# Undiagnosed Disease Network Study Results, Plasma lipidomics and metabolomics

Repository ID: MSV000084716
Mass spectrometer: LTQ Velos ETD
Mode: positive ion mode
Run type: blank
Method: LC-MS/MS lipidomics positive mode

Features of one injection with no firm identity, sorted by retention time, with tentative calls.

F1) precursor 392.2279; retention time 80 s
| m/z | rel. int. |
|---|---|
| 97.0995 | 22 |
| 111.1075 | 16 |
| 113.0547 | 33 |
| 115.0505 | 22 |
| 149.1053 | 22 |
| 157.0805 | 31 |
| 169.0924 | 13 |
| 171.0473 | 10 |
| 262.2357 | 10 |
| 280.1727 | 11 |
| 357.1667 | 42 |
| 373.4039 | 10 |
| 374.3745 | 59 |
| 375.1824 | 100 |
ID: Low-mass fragments fit 115.0505 C4H7N2O2+.

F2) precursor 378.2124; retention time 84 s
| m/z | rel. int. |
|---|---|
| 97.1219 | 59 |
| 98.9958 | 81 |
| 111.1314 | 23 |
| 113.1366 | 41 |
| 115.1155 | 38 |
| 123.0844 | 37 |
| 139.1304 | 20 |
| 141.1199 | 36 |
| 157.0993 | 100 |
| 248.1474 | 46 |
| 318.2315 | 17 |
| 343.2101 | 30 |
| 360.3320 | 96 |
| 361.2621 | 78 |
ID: Ion formula probably C17H32NO8+. A better scan would help confirm this. Some main peaks are unassigned, so the spectrum may be mixed.

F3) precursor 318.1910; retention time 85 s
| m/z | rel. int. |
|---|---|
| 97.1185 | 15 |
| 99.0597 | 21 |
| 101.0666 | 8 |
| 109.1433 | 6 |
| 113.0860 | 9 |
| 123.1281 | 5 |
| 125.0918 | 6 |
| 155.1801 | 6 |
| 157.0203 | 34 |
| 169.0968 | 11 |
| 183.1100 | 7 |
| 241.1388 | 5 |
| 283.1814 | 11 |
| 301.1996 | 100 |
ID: Composition C15H28NO6+; not identified further. A better scan would help confirm this. Some main peaks are unassigned, so the spectrum may be mixed.

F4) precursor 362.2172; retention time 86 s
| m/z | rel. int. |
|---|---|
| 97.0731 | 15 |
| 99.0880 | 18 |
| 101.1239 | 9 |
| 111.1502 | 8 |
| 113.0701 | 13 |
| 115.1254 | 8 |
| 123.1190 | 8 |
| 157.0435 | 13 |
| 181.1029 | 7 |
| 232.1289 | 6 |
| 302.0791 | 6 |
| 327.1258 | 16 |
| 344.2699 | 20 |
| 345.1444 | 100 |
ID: Composition C17H32NO7+; not identified further. A better scan would help confirm this. Some main peaks are unassigned, so the spectrum may be mixed.

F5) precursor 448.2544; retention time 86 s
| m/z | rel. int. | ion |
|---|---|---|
| 95.0855 | 14 | C7H11+ |
| 97.0646 | 100 | C6H9O+ |
| 99.0439 | 77 | C5H7O2+ |
| 101.0595 | 35 | C5H9O2+ |
| 109.0648 | 42 | C7H9O+ |
| 111.0444 | 20 | C6H7O2+ |
| 111.0807 | 17 | C7H11O+ |
| 113.0599 | 36 | C6H9O2+ |
| 115.0752 | 73 | C6H11O2+ |
| 123.0805 | 39 | C8H11O+ |
| 125.0598 | 18 | C7H9O2+ |
| 131.0704 | 36 | C6H11O3+ |
| 157.0863 | 19 | C8H13O3+ |
| 169.0861 | 78 | C9H13O3+ |
ID: Ion formula probably C21H38NO9+.

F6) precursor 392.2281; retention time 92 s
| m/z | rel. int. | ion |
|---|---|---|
| 97.0646 | 84 | C6H9O+ |
| 99.0440 | 100 | C5H7O2+ |
| 101.0593 | 40 | C5H9O2+ |
| 111.0438 | 23 | C6H7O2+ |
| 111.0802 | 24 | C7H11O+ |
| 113.0596 | 55 | C6H9O2+ |
| 115.0754 | 50 | C6H11O2+ |
| 123.0801 | 30 | C8H11O+ |
| 125.0597 | 12 | C7H9O2+ |
| 127.0755 | 21 | C7H11O2+ |
| 131.0702 | 30 | C6H11O3+ |
| 141.0913 | 18 | C8H13O2+ |
| 149.0235 | 38 | C8H5O3+ |
| 150.0268 | 26 |  |
ID: Ion formula probably C18H34NO8+.

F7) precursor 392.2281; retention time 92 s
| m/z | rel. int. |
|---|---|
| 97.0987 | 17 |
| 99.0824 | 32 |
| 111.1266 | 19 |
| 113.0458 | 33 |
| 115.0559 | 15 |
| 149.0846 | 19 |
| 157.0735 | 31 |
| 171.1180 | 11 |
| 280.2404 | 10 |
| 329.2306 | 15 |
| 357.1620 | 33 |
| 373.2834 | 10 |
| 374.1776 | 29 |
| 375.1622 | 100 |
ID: No confident match or formula.

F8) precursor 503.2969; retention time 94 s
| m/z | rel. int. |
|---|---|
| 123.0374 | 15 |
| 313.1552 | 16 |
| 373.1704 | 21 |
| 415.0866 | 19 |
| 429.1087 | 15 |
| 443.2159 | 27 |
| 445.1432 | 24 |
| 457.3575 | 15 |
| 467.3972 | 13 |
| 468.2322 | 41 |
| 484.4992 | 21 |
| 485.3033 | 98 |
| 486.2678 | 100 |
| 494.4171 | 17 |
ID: Ion formula probably C27H44NaO7+. A better scan would help confirm this. Some main peaks are unassigned, so the spectrum may be mixed.

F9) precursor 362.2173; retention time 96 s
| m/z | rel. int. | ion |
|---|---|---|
| 95.0856 | 14 | C7H11+ |
| 97.0646 | 93 | C6H9O+ |
| 99.0438 | 100 | C5H7O2+ |
| 101.0598 | 43 | C5H9O2+ |
| 109.0646 | 12 | C7H9O+ |
| 109.1007 | 12 | C8H13+ |
| 111.0444 | 14 | C6H7O2+ |
| 111.0802 | 31 | C7H11O+ |
| 113.0596 | 61 | C6H9O2+ |
| 115.0753 | 34 | C6H11O2+ |
| 123.0804 | 29 | C8H11O+ |
| 131.0701 | 22 | C6H11O3+ |
| 141.0913 | 17 | C8H13O2+ |
| 157.0862 | 25 | C8H13O3+ |
ID: Likely formula C17H28O7 ([M+NH4]+, ion C17H32NO7+).

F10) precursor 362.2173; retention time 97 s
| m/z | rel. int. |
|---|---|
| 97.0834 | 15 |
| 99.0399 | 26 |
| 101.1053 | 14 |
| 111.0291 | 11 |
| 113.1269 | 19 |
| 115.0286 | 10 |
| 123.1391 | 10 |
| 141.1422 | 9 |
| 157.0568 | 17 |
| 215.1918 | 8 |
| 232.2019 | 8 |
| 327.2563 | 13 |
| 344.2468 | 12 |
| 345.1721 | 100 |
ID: Composition C17H32NO7+; not identified further. A better scan would help confirm this. Some main peaks are unassigned, so the spectrum may be mixed.

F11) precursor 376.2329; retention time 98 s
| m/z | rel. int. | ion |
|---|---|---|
| 97.0646 | 36 | C6H9O+ |
| 99.0439 | 100 | C5H7O2+ |
| 101.0595 | 15 | C5H9O2+ |
| 109.0651 | 8 | C7H9O+ |
| 111.0439 | 7 | C6H7O2+ |
| 111.0808 | 7 | C7H11O+ |
| 113.0600 | 21 | C6H9O2+ |
| 115.0754 | 33 | C6H11O2+ |
| 123.0802 | 14 | C8H11O+ |
| 125.0593 | 6 | C7H9O2+ |
| 141.0909 | 18 | C8H13O2+ |
| 142.0988 | 16 |  |
| 157.0860 | 38 | C8H13O3+ |
| 169.0858 | 11 | C9H13O3+ |
ID: Ion formula probably C18H34NO7+. The call may need more than this one scan.

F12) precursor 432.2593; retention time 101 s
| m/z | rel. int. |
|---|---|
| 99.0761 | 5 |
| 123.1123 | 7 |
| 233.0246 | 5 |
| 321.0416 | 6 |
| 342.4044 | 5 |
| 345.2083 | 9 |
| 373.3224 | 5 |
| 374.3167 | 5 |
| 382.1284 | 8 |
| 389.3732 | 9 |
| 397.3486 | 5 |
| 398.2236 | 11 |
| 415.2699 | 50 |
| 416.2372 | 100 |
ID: Ion formula probably C21H38NO8+. A better scan would help confirm this.

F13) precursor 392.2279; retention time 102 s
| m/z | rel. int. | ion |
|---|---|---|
| 97.0646 | 96 | C6H9O+ |
| 99.0439 | 100 | C5H7O2+ |
| 99.0804 | 21 | C6H11O+ |
| 101.0594 | 49 | C5H9O2+ |
| 109.0648 | 27 | C7H9O+ |
| 111.0807 | 29 | C7H11O+ |
| 113.0596 | 86 | C6H9O2+ |
| 115.0753 | 51 | C6H11O2+ |
| 123.0809 | 32 | C8H11O+ |
| 127.0750 | 37 | C7H11O2+ |
| 131.0704 | 26 | C6H11O3+ |
| 149.0237 | 39 | C8H5O3+ |
| 157.0870 | 29 |  |
| 169.0865 | 29 | C9H13O3+ |
ID: Ion formula probably C18H34NO8+.

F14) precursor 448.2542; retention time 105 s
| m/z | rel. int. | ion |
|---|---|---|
| 97.0646 | 100 | C6H9O+ |
| 99.0439 | 83 | C5H7O2+ |
| 101.0596 | 28 | C5H9O2+ |
| 109.0647 | 39 | C7H9O+ |
| 111.0442 | 16 | C6H7O2+ |
| 111.0804 | 29 | C7H11O+ |
| 113.0598 | 48 | C6H9O2+ |
| 115.0753 | 87 | C6H11O2+ |
| 123.0807 | 27 | C8H11O+ |
| 125.0600 | 22 | C7H9O2+ |
| 127.0756 | 18 | C7H11O2+ |
| 131.0704 | 30 | C6H11O3+ |
| 141.0908 | 21 | C8H13O2+ |
| 169.0861 | 83 | C9H13O3+ |
ID: Ion formula probably C21H38NO9+.

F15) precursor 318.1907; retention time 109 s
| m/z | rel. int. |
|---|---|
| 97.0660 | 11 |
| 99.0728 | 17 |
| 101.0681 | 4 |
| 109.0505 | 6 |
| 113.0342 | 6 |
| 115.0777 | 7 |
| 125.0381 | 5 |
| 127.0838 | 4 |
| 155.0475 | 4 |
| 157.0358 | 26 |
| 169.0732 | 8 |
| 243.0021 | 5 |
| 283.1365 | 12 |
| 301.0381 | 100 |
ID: Composition C15H28NO6+; not identified further. A better scan would help confirm this. Some main peaks are unassigned, so the spectrum may be mixed.

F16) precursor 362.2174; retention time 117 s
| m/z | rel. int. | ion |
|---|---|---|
| 95.0791 | 4 |  |
| 99.1066 | 18 |  |
| 101.0954 | 7 | C6H13O+ |
| 113.0278 | 9 |  |
| 115.0404 | 7 |  |
| 157.0831 | 9 |  |
| 232.1961 | 5 |  |
| 271.1918 | 6 |  |
| 285.3557 | 4 |  |
| 299.0616 | 5 |  |
| 302.3711 | 5 |  |
| 327.1786 | 16 |  |
| 344.1706 | 17 |  |
| 345.2157 | 100 |  |
ID: Composition C17H32NO7+; not identified further. A better scan would help confirm this.

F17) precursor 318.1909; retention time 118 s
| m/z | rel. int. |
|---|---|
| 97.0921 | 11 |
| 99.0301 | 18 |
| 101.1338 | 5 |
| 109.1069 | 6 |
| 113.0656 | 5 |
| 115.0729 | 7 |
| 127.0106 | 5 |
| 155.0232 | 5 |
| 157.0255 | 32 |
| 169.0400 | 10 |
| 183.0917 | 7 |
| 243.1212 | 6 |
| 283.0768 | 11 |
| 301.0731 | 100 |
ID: Composition C15H28NO6+; not identified further. A better scan would help confirm this. Some main peaks are unassigned, so the spectrum may be mixed.

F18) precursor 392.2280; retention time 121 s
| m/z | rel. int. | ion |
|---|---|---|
| 97.0646 | 83 | C6H9O+ |
| 99.0439 | 100 | C5H7O2+ |
| 101.0596 | 34 | C5H9O2+ |
| 109.0644 | 21 | C7H9O+ |
| 111.0801 | 18 | C7H11O+ |
| 113.0597 | 68 | C6H9O2+ |
| 115.0753 | 73 | C6H11O2+ |
| 123.0803 | 28 | C8H11O+ |
| 125.0592 | 17 | C7H9O2+ |
| 131.0707 | 26 | C6H11O3+ |
| 139.0755 | 16 | C8H11O2+ |
| 149.0235 | 21 | C8H5O3+ |
| 157.0856 | 27 | C8H13O3+ |
| 169.0860 | 22 | C9H13O3+ |
ID: Ion formula probably C18H34NO8+.

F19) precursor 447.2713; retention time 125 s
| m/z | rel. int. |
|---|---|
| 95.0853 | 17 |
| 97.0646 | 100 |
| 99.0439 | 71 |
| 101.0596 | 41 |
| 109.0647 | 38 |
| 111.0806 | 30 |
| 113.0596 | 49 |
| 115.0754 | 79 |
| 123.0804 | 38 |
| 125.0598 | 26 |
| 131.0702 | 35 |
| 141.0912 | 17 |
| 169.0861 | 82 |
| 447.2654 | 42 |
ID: Low-mass fragments fit 169.0861 C9H13O3+, 141.0912 C8H13O2+, 131.0702 C6H11O3+, 125.0598 C7H9O2+, 123.0804 C8H11O+, 115.0754 C6H11O2+, 113.0596 C6H9O2+, 111.0806 C7H11O+, 109.0647 C7H9O+, 101.0596 C5H9O2+, 99.0439 C5H7O2+, 97.0646 C6H9O+, 95.0853 C7H11+. Formula candidates: C24H40NaO6+ (94% of fragment height).

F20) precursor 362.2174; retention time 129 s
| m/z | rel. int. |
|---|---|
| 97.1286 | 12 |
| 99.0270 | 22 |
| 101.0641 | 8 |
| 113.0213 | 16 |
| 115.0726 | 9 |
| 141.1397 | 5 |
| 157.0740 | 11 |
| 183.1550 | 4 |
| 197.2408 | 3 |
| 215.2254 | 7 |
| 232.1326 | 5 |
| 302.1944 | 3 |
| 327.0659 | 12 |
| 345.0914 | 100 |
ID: Composition C17H32NO7+; not identified further. A better scan would help confirm this. Some main peaks are unassigned, so the spectrum may be mixed.

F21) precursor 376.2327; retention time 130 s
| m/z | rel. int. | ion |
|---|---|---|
| 97.0646 | 38 | C6H9O+ |
| 99.0439 | 100 | C5H7O2+ |
| 101.0595 | 12 | C5H9O2+ |
| 109.0649 | 10 | C7H9O+ |
| 111.0439 | 10 | C6H7O2+ |
| 111.0807 | 8 | C7H11O+ |
| 113.0595 | 20 | C6H9O2+ |
| 115.0753 | 37 | C6H11O2+ |
| 123.0804 | 13 | C8H11O+ |
| 125.0597 | 8 | C7H9O2+ |
| 141.0911 | 18 | C8H13O2+ |
| 142.0992 | 26 |  |
| 157.0860 | 39 | C8H13O3+ |
| 169.0856 | 12 | C9H13O3+ |
ID: Ion formula probably C18H34NO7+. The call may need more than this one scan.

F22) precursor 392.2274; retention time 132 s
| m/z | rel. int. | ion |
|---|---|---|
| 95.0853 | 22 | C7H11+ |
| 97.0646 | 66 | C6H9O+ |
| 99.0438 | 100 | C5H7O2+ |
| 101.0596 | 45 | C5H9O2+ |
| 109.0645 | 21 | C7H9O+ |
| 111.0800 | 25 | C7H11O+ |
| 113.0597 | 67 | C6H9O2+ |
| 115.0753 | 51 | C6H11O2+ |
| 123.0805 | 32 | C8H11O+ |
| 127.0752 | 25 | C7H11O2+ |
| 131.0703 | 28 | C6H11O3+ |
| 149.0235 | 29 | C8H5O3+ |
| 157.0858 | 21 | C8H13O3+ |
| 169.0859 | 23 | C9H13O3+ |
ID: Ion formula probably C18H34NO8+.

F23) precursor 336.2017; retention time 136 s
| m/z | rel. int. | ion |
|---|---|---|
| 97.0654 | 52 | C6H9O+ |
| 99.0443 | 41 | C5H7O2+ |
| 101.0598 | 77 | C5H9O2+ |
| 113.0596 | 47 | C6H9O2+ |
| 115.0750 | 40 | C6H11O2+ |
| 123.0807 | 74 | C8H11O+ |
| 137.0953 | 36 | C9H13O+ |
| 164.1065 | 43 | C10H14NO+ |
| 222.1475 | 49 |  |
| 248.1367 | 31 |  |
| 309.7814 | 35 |  |
| 318.1699 | 60 |  |
| 318.2098 | 100 |  |
| 318.2544 | 35 |  |
ID: Composition C15H30NO7+; not identified further. This ion alone may not settle the call.

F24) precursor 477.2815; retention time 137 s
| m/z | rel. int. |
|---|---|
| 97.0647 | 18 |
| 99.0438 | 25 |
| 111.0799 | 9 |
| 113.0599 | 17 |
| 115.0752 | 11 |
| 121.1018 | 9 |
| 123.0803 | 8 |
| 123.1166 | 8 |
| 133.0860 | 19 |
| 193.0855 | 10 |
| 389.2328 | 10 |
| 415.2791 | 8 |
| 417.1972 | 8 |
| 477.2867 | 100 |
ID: Low-mass fragments fit 133.0860 C6H13O3+, 123.1166 C9H15+, 123.0803 C8H11O+, 115.0752 C6H11O2+, 113.0599 C6H9O2+, 99.0438 C5H7O2+, 97.0647 C6H9O+.

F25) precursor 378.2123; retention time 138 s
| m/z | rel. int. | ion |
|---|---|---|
| 97.0644 | 69 | C6H9O+ |
| 99.0440 | 100 | C5H7O2+ |
| 101.0598 | 40 | C5H9O2+ |
| 111.0801 | 31 | C7H11O+ |
| 113.0593 | 36 | C6H9O2+ |
| 115.0753 | 35 | C6H11O2+ |
| 123.0804 | 24 | C8H11O+ |
| 125.0599 | 17 | C7H9O2+ |
| 131.0706 | 24 | C6H11O3+ |
| 141.0905 | 46 | C8H13O2+ |
| 142.0991 | 36 |  |
| 144.0634 | 24 |  |
| 157.0870 | 15 | C8H13O3+ |
| 232.1908 | 13 | C12H26NO3+ |
ID: Ion formula probably C17H32NO8+. The call may need more than this one scan.

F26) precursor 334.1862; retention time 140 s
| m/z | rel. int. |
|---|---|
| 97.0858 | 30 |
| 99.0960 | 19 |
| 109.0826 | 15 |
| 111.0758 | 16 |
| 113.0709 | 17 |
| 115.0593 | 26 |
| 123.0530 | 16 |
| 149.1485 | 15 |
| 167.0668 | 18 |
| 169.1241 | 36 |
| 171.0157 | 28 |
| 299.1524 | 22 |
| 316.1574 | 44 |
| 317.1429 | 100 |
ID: Composition C15H28NO7+; not identified further. A better scan would help confirm this. Some main peaks are unassigned, so the spectrum may be mixed.

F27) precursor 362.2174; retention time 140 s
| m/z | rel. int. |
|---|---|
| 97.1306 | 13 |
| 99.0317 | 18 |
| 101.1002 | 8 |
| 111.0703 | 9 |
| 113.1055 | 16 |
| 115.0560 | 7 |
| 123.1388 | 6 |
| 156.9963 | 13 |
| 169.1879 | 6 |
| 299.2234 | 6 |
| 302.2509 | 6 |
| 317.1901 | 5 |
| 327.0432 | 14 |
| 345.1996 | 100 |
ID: Composition C17H32NO7+; not identified further. A better scan would help confirm this. Some main peaks are unassigned, so the spectrum may be mixed.

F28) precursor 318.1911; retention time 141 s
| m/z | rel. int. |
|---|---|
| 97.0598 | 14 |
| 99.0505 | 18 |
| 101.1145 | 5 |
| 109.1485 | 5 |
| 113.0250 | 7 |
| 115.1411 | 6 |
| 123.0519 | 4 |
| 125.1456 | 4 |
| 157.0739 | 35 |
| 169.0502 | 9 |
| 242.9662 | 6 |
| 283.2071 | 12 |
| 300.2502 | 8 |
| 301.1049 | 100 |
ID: Composition C15H28NO6+; not identified further. A better scan would help confirm this. Some main peaks are unassigned, so the spectrum may be mixed.

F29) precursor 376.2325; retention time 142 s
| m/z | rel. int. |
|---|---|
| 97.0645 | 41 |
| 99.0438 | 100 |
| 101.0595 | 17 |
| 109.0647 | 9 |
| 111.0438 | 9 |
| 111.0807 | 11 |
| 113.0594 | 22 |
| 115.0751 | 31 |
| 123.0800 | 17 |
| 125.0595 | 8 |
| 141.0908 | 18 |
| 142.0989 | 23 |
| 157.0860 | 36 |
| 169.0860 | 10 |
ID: Formula candidates: C18H34NO7+ (100% of fragment height). If C18H34NO7+: assigned ions: 169.0860 C9H13O3+, 157.0860 C8H13O3+, 141.0908 C8H13O2+, 125.0595 C7H9O2+, 123.0800 C8H11O+, 115.0751 C6H11O2+, 113.0594 C6H9O2+, 111.0807 C7H11O+, 111.0438 C6H7O2+, 109.0647 C7H9O+, 101.0595 C5H9O2+, 99.0438 C5H7O2+, 97.0645 C6H9O+.
